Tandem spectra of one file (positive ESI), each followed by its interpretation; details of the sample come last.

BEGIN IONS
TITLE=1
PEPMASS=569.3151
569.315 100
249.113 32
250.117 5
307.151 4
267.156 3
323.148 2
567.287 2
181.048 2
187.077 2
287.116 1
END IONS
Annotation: Likely dodecaethylene glycol, OCCOCCOCCOCCOCCOCCOCCOCCOCCOCCOCCOCCO (C24H50O13, [M+Na]+). This ion alone may not settle the call. Confidence 0.72. It comes off at 3.9 min.
Fragment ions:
  187.077 = C12H11O2+
  287.116 = C13H19O7+
  569.315 = C24H50NaO13+ (precursor)

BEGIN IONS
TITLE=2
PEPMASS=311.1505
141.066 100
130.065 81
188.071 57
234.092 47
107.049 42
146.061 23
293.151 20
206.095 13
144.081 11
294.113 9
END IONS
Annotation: Formula candidates: C17H19N4O2+ (score 0.09, explains 86%). It comes off at 3.6 min.

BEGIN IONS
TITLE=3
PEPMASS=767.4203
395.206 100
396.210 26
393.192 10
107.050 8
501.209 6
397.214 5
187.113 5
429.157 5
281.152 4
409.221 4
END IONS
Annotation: Tentatively Megastigm-5-en-4-one 9-glucoside, CC1=C(CCC(C)OC2OC(CO)C(O)C(O)C2O)C(C)(C)CCC1=O or a related isomer (C19H32O7, [2M+Na]+). This ion alone may not settle the call. Confidence 0.51. It comes off at 4.2 min.
Fragment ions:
  107.050 = C7H7O+
  187.113 = C13H15O+
  429.157 = C14H30NaO13+

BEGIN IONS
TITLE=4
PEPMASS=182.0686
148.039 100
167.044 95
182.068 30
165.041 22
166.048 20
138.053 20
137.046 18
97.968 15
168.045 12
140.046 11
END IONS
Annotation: C6H8N5O2+; most likely C6H7N5O2 as [M+H]+. No structure assigned. Confidence 0.83. It comes off at 0.4 min.
Fragment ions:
  137.046 = C5H5N4O+
  140.046 = C5H6N3O2+
  165.041 = C6H5N4O2+
  182.068 = C6H8N5O2+ (precursor)

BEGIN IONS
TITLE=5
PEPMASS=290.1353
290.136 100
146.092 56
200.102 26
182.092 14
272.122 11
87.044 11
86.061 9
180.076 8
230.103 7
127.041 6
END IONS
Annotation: Formula candidates: C11H20N3O6+ (score 0.77, explains 71%). If right, neutral C11H19N3O6, [M+H]+. If C11H20N3O6+: peaks explained: 230.103 C10H16NO5+, 200.102 C8H14N3O3+, 182.092 C8H12N3O2+, 180.076 C8H10N3O2+, 146.092 C5H12N3O2+, 127.041 C6H7O3+, 87.044 C4H7O2+, 86.061 C4H8NO+. It comes off at 0.3 min.

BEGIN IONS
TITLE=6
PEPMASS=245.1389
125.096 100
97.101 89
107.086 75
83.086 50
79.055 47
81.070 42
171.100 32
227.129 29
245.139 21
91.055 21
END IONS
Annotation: Tentative composition C12H21O5+. May be an in-source fragment. Confidence 0.71. It comes off at 4.0 min.
Fragment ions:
  79.055 = C6H7+
  81.070 = C6H9+
  83.086 = C6H11+
  91.055 = C7H7+
  97.101 = C7H13+
  107.086 = C8H11+
  125.096 = C8H13O+
  227.129 = C12H19O4+
  245.139 = C12H21O5+ (precursor)

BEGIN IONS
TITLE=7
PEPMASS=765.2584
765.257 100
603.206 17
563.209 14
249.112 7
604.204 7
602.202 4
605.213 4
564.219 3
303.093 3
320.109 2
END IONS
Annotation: Likely Eleutheroside E, COc1cc(C2OCC3C(c4cc(OC)c(OC5OC(CO)C(O)C(O)C5O)c(OC)c4)OCC23)cc(OC)c1OC1OC(CO)C(O)C(O)C1O or a close isomer (C34H46O18, [M+Na]+). Confidence 0.84. It comes off at 3.7 min.
Fragment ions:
  303.093 = C9H19O11+
  603.206 = C28H36NaO13+
  765.257 = C34H46NaO18+ (precursor)
Candidates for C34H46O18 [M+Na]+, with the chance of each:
  Eleutheroside E, COc1cc(C2OCC3C(c4cc(OC)c(OC5OC(CO)C(O)C(O)C5O)c(OC)c4)OCC23)cc(OC)c1OC1OC(CO)C(O)C(O)C1O 84%
  not listed 16%

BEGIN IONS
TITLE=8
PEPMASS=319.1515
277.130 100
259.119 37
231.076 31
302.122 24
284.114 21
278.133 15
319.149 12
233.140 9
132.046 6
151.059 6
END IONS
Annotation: Tentative composition C14H19N6O3+. Confidence 0.77. It comes off at 2.8 min.
Fragment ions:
  132.046 = C8H6NO+
  231.076 = C12H11N2O3+
  259.119 = C13H15N4O2+
  277.130 = C13H17N4O3+
  284.114 = C14H14N5O2+
  319.149 = C14H19N6O3+ (precursor)

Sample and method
Sample origin: Homo sapiens
Mass spectrometer: maXis
Study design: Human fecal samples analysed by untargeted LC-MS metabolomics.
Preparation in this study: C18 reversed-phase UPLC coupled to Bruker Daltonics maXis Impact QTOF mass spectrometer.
Material: feces
Method: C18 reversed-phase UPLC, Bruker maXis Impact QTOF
Data set: ONR - Human- QTOF
